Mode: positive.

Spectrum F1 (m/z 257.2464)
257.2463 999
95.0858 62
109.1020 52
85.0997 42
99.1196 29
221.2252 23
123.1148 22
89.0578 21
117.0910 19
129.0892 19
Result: Composition C16H33O2+; not identified further. Retention time: 454 s.

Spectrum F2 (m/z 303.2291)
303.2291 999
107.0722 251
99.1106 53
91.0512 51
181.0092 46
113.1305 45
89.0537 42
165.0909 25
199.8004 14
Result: Composition C18H32NaO2+; not identified further. This ion alone may not settle the call. Retention time: 447 s.

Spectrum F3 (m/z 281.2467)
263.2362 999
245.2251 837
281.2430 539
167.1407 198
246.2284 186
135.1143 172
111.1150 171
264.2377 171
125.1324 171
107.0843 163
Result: Tentative formulas, best first: C18H33O2+ (47% of fragment height). Assuming C18H33O2+: assigned ions: 263.2362 C18H31O+, 245.2251 C18H29+, 125.1324 C9H17+, 107.0843 C8H11+. Mass differences fit H2O to 263.2362, 2 H2O to 245.2251. Retention time: 444 s.

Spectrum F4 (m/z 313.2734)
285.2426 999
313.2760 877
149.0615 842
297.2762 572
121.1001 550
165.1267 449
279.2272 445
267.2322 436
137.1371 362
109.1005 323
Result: Ion formula probably C19H37O3+. Retention time: 452 s.

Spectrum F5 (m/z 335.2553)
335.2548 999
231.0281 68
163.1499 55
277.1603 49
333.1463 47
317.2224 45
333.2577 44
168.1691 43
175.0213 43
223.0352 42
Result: Ion formula probably C21H35O3+. A better scan would help confirm this. Retention time: 452 s.

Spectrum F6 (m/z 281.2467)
263.2356 999 C18H31O+ (H2O lost)
245.2255 522 C18H29+ (2 H2O lost)
281.2469 252 C18H33O2+ precursor
111.1176 231 C8H15+
97.1011 218 C7H13+
264.2401 193
95.0853 192 C7H11+
161.1307 150
246.2293 140
189.1630 117
Result: C18H33O2+; most likely C18H32O2 as [M+H]+. No structure assigned. Class: Fatty Acyls. Retention time: 450 s.

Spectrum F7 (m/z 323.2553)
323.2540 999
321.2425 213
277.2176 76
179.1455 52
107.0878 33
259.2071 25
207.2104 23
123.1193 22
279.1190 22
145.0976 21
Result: Tentative formulas, best first: C20H35O3+ (40% of fragment height). If right, neutral C20H34O3, [M+H]+. Assuming C20H35O3+: fragment formulas: 277.2176 C18H29O2+, 259.2071 C18H27O+, 207.2104 C15H27+. Retention time: 436 s.

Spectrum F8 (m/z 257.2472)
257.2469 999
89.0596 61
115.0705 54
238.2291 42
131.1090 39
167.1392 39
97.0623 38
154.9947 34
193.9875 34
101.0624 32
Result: C16H33O2+; most likely C16H32O2 as [M+H]+. No structure assigned. Retention time: 456 s.

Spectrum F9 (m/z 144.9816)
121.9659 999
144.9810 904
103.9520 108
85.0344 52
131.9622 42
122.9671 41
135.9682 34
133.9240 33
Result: Reads as inorganic or metal-containing ion. Retention time: 446 s.

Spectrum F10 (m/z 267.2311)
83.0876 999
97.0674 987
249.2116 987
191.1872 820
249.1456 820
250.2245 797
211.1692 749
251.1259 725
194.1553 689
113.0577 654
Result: Composition C17H31O2+; not identified further. A better scan would help confirm this. Retention time: 430 s.

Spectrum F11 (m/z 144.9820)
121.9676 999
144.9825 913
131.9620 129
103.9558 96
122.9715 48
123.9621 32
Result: Ion formula probably C2H7ClO3P+. A better scan would help confirm this. Much of the strong signal is not assigned to this ion. Retention time: 456 s.

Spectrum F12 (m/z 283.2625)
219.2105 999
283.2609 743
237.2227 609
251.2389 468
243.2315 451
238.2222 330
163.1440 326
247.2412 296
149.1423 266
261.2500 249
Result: C18H35O2+; most likely C18H34O2 as [M+H]+. No structure assigned. Retention time: 430 s.

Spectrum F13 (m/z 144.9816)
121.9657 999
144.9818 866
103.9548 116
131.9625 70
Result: Reads as inorganic or metal-containing ion. Retention time: 444 s.

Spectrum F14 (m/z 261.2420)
243.2299 999 C15H31O2+ (H2O lost)
244.2393 293
245.2266 236
261.2404 174 C15H33O3+ precursor
95.0887 102
103.0760 93 C5H11O2+
91.0560 92
116.1116 88
190.1658 75
161.1302 69
Result: Ion formula probably C15H33O3+. A better scan would help confirm this. Retention time: 442 s.

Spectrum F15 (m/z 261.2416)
243.2316 999 C15H31O2+ (H2O lost)
97.1008 232 C7H13+
244.2317 182
227.1266 144
201.1792 129
261.2456 126
135.0788 106
Result: Ion formula probably C15H33O3+. Retention time: 438 s.

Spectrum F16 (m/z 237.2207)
237.2211 999 C16H29O+ precursor
219.2096 229 C16H27+ (H2O lost)
135.1161 52 C10H15+
163.1474 48 C12H19+ (C4H10O lost)
149.1361 42
95.0842 39 C7H11+
177.1644 38 C13H21+ (C3H8O lost)
93.0707 37 C7H9+
97.0998 34 C7H13+
83.0860 21 C6H11+
Result: C16H29O+; most likely C16H28O as [M+H]+. No structure assigned. Retention time: 432 s.
Ranked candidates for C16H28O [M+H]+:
- Ambroxide, CC1(C)CCCC2(C)C1CCC1(C)OCCC12, p=0.06
- CC(C)C1CCC(C)C2(C)CC3OC3(C)CC12, p=0.04
- something else, p=0.90

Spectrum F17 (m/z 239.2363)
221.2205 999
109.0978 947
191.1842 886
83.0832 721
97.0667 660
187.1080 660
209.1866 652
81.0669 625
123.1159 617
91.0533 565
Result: Ion formula probably C16H31O+. Possibly formed in the source. Much of the strong signal is not assigned to this ion. Retention time: 455 s.

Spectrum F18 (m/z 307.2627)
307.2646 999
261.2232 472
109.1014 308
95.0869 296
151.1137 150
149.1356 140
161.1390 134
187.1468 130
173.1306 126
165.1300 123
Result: Composition C20H35O2+; not identified further. Retention time: 433 s.

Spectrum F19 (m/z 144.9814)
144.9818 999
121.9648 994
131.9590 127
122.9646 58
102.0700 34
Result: Reads as inorganic or metal-containing ion. Retention time: 453 s.

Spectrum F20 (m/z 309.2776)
251.2381 999 C17H31O+ (C3H6O lost)
245.2254 752 C18H29+ (C2H8O2 lost)
263.2334 691
269.2464 669 C17H33O2+ (C3H4 lost)
233.2293 547
309.2776 468 C20H37O2+ precursor
93.0706 464 C7H9+
157.1236 405
163.1474 353 C12H19+
109.1014 340 C8H13+
Result: Ion formula probably C20H37O2+. Retention time: 448 s.

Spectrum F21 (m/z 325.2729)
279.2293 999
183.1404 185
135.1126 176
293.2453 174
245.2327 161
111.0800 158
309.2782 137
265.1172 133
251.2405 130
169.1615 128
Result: Ion formula probably C20H37O3+. Retention time: 455 s.

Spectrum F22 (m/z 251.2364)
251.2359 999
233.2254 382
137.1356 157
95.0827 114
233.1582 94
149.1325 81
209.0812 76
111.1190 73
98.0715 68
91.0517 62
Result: C17H31O+; most likely C17H30O as [M+H]+. No structure assigned. Retention time: 451 s.

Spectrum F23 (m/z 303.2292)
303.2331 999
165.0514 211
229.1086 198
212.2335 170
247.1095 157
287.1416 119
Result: Ion formula probably C20H31O2+. A better scan would help confirm this. Retention time: 452 s.

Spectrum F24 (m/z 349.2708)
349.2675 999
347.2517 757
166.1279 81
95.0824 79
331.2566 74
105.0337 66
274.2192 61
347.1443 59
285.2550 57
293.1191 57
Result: Ion formula probably C20H38NaO3+. This ion alone may not settle the call. Retention time: 450 s.

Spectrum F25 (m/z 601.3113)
601.3138 999 C28H51NaO10P+ precursor
315.0966 381
599.4250 117
599.3889 108
471.1703 93
179.0661 90 C8H12NaO3+
598.4706 82
527.2381 76 C24H41NaO9P+ (C4H10O lost)
585.5198 76
325.2815 64
Result: C28H51NaO10P+; most likely C28H51O10P as [M+Na]+. No structure assigned. A better scan would help confirm this. Retention time: 453 s.

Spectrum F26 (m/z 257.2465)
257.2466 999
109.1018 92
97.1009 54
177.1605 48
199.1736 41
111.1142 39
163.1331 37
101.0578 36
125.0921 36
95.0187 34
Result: Composition C16H33O2+; not identified further. Retention time: 454 s.

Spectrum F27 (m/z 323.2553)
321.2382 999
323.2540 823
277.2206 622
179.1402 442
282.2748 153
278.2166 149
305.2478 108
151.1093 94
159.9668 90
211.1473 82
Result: No annotation. Retention time: 437 s.

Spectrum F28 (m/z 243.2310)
243.2309 999 C15H31O2+ precursor
103.0755 39 C5H11O2+
89.0593 33
117.0904 23 C6H13O2+
85.1008 17 C6H13+
173.1520 14 C10H21O2+ (C5H10 lost)
149.1328 10
167.1433 10
121.1001 9 C9H13+
97.0627 9
Result: C15H31O2+; most likely C15H30O2 as [M+H]+. No structure assigned. Class: Fatty Acyls. Retention time: 442 s.
Ranked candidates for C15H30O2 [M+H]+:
- Pentadecanoic acid, CCCCCCCCCCCCCCC(=O)O, p=0.21
- Methyl tetradecanoate, CCCCCCCCCCCCCC(=O)OC, p=0.06
- something else, p=0.73

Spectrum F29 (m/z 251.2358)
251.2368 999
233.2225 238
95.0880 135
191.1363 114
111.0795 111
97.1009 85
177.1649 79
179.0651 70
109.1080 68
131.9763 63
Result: Composition C17H31O+; not identified further. Retention time: 449 s.

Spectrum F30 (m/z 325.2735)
279.2299 999 C18H31O2+ (C2H6O lost)
113.0939 256
280.2359 235
277.2133 168
323.1823 164
213.1834 113 C13H25O2+
323.2606 113
307.2736 90
105.0720 83
93.0584 79
Result: Ion formula probably C20H37O3+. Retention time: 452 s.

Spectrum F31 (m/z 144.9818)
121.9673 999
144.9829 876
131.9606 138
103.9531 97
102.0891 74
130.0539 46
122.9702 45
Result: Reads as inorganic or metal-containing ion. Retention time: 459 s.

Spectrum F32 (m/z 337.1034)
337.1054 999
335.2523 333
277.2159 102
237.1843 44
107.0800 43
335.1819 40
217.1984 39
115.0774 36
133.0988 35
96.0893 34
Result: Composition C18H18NaO5+; not identified further. This ion alone may not settle the call. Retention time: 431 s.

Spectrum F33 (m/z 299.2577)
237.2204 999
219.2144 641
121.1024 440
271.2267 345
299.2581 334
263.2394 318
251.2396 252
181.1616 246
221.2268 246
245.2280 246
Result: Composition C18H35O3+; not identified further. Retention time: 439 s.

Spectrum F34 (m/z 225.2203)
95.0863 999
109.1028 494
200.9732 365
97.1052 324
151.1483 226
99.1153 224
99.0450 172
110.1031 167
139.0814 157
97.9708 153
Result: Ion formula probably C15H29O+. Much of the strong signal is not assigned to this ion. Retention time: 442 s.

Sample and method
Organism or sample type: Homo sapiens
MS platform: maXis
Preparation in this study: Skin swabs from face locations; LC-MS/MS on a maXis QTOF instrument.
Treatment: no cleanser (washout, water only)
Material: facial skin swab
Time: end of washout, week 4
Study: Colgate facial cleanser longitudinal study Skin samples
